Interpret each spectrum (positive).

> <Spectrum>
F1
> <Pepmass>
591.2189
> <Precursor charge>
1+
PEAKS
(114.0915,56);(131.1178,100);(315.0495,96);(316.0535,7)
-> Fragments with one fitting formula: 131.1178 C6H15N2O+, 114.0915 C6H12NO+. RT = 88 s

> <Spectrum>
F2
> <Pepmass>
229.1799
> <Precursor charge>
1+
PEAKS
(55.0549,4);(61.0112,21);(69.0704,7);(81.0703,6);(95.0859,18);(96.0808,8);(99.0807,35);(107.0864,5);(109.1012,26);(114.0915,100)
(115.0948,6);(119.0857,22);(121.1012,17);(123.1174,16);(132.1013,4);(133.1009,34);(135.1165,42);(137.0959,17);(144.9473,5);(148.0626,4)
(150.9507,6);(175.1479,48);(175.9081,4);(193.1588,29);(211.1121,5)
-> Fragments with one fitting formula: 123.1174 C9H15+, 109.1012 C8H13+, 99.0807 C6H11O+, 95.0859 C7H11+, 81.0703 C6H9+, 69.0704 C5H9+. RT = 100 s

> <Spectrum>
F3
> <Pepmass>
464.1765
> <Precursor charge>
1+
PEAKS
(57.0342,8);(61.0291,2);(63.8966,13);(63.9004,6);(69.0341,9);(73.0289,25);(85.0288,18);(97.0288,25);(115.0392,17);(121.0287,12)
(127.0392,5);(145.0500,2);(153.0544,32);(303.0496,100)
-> Fragments with one fitting formula: 153.0544 C8H9O3+, 115.0392 C5H7O3+, 97.0288 C5H5O2+, 85.0288 C4H5O2+, 73.0289 C3H5O2+. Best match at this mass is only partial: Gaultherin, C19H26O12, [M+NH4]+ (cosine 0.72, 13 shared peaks). RT = 102 s

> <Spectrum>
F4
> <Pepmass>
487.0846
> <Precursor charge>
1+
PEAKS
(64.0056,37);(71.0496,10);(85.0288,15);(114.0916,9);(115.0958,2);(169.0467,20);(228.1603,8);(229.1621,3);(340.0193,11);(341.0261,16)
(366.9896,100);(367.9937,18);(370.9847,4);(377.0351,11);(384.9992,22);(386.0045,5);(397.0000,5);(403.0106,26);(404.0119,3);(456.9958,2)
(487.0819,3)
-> Fragments with one fitting formula: 114.0916 C6H12NO+, 85.0288 C4H5O2+, 71.0496 C4H7O+. RT = 115 s

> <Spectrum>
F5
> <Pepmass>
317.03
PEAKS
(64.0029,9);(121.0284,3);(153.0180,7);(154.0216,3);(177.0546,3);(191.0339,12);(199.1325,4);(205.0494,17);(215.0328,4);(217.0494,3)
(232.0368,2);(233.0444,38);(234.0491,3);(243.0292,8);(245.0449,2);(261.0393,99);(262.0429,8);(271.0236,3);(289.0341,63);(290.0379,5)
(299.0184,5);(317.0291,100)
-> No confident match or formula. RT = 116 s

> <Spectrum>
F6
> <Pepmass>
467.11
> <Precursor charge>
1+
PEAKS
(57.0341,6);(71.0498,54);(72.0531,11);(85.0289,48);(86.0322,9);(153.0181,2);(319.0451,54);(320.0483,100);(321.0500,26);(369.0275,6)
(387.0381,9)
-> Fragments with one fitting formula: 85.0289 C4H5O2+, 71.0498 C4H7O+. RT = 116 s

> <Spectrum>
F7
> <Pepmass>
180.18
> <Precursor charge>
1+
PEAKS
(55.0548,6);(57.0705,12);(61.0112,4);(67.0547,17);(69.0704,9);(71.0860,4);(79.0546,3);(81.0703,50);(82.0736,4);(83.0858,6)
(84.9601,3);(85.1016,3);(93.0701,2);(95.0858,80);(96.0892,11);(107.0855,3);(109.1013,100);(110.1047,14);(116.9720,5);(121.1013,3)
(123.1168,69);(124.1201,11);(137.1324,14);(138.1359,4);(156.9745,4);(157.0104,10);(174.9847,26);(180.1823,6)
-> Unknown. RT = 180 s

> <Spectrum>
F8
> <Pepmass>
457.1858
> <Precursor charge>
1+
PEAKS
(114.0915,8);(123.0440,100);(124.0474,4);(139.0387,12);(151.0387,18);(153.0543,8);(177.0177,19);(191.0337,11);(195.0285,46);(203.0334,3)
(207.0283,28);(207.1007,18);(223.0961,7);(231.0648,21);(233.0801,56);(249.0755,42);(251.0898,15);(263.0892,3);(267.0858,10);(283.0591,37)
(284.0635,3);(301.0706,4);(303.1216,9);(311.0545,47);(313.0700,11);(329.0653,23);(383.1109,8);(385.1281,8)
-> Fragments with one fitting formula: 153.0543 C8H9O3+, 151.0387 C8H7O3+, 139.0387 C7H7O3+, 123.0440 C7H7O2+, 114.0915 C6H12NO+. RT = 190 s

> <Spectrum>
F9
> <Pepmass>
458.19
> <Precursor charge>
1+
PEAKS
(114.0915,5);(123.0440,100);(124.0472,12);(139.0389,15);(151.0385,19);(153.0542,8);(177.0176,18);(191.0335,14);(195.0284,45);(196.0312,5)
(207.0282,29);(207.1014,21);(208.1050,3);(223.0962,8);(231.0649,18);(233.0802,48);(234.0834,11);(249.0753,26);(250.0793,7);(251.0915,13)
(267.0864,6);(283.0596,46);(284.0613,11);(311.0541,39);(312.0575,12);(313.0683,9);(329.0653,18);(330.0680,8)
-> Best ion formula, uncertain: C25H29O8+. The selected precursor is its M+1 isotope peak. RT = 190 s

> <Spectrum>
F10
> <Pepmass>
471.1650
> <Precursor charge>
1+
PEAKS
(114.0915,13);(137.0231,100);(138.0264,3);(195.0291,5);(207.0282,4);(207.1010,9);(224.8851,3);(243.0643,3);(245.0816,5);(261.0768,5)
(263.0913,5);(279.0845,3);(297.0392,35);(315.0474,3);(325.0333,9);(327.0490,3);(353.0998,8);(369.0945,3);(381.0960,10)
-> Fragments with one fitting formula: 137.0231 C7H5O3+, 114.0915 C6H12NO+. RT = 197 s

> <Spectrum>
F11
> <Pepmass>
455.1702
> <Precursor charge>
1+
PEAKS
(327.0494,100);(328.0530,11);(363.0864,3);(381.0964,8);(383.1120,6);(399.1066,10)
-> Unknown. RT = 208 s

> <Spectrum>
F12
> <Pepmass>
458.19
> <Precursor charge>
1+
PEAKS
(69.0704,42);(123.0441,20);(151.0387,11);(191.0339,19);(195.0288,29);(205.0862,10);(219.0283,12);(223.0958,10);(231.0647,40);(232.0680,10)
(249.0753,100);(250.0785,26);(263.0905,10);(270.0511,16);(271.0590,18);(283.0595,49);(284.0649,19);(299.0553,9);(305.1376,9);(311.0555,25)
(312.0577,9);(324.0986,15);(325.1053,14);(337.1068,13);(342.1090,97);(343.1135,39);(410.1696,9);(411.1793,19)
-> Best ion formula, uncertain: C25H29O8+. The selected precursor is its M+1 isotope peak. RT = 246 s

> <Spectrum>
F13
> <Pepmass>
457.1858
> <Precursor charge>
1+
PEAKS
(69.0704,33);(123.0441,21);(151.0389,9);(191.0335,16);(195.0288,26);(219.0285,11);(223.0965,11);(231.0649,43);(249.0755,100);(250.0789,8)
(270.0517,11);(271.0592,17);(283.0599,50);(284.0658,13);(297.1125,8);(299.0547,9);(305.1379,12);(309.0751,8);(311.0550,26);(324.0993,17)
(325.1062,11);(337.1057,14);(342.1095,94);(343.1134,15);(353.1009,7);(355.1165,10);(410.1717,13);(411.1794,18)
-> Fragments with one fitting formula: 123.0441 C7H7O2+, 69.0704 C5H9+. RT = 248 s

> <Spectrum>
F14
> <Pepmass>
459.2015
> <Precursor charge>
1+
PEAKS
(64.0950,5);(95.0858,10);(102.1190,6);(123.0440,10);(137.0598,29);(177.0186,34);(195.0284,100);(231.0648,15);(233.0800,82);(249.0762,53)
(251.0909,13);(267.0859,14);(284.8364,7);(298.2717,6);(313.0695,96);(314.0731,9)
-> Fragments with one fitting formula: 137.0598 C8H9O2+, 123.0440 C7H7O2+, 95.0858 C7H11+. RT = 262 s

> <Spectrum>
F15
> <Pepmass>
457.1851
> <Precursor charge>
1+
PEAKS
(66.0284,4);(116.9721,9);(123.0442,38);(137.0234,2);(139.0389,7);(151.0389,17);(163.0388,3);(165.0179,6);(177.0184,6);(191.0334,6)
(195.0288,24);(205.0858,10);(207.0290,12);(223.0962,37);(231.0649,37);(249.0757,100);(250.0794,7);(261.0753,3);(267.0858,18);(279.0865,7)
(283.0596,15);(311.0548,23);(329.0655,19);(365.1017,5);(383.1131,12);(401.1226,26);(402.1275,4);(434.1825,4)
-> Fragments with one fitting formula: 139.0389 C7H7O3+, 123.0442 C7H7O2+. RT = 274 s

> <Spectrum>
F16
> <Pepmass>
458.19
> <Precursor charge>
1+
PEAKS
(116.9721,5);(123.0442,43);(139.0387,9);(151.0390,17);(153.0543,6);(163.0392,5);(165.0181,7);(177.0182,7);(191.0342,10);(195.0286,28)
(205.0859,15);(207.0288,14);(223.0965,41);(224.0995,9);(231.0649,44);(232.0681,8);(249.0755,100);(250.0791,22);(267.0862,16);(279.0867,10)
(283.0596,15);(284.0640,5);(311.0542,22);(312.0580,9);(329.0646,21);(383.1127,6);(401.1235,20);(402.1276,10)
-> Best ion formula, uncertain: C25H29O8+. The selected precursor is its M+1 isotope peak. RT = 275 s

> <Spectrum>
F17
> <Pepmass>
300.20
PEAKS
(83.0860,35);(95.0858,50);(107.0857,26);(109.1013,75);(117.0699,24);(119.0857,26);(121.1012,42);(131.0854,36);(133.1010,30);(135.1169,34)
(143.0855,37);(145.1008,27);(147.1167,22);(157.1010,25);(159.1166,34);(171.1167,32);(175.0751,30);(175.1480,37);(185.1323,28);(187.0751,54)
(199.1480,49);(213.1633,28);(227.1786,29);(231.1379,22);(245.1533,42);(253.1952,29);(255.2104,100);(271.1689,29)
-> Fragments with one fitting formula: 109.1013 C8H13+, 107.0857 C8H11+, 95.0858 C7H11+, 83.0860 C6H11+. RT = 283 s

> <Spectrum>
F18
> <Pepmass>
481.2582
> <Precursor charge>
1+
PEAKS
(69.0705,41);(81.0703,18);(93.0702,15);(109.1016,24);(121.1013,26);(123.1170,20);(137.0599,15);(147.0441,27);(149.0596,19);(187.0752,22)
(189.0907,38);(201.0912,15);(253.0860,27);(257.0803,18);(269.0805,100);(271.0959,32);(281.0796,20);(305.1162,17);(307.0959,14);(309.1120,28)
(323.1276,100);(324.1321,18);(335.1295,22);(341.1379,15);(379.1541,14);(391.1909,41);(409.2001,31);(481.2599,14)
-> Fragments with one fitting formula: 137.0599 C8H9O2+, 123.1170 C9H15+, 109.1016 C8H13+, 93.0702 C7H9+, 81.0703 C6H9+. RT = 292 s

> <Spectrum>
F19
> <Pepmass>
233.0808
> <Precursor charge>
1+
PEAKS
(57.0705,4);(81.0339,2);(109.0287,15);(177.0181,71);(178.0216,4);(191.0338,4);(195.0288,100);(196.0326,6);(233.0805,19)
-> Fragments with one fitting formula: 109.0287 C6H5O2+. RT = 292 s

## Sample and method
Sample origin: Euphorbiaceae
Mass spectrometer: Q-Exactive Plus
Preparation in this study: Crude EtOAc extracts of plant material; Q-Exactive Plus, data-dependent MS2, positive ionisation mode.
Extract: ethyl acetate
Material: plant crude extract
Method: Q-Exactive Plus, ddMS2, positive mode
Setting: New Caledonia
Dataset: New Caledonian Euphorbiaceae part1
